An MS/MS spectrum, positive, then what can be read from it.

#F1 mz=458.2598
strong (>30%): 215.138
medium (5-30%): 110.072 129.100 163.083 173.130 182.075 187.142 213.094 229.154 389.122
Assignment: Unknown. RT = 167 s

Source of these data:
Species named by the depositors: Pseudomonas aeruginosa group
MS platform: maXis
Health: cystic fibrosis
Material: sputum (uncultured)
Project: WinCF pH Experiments
Repository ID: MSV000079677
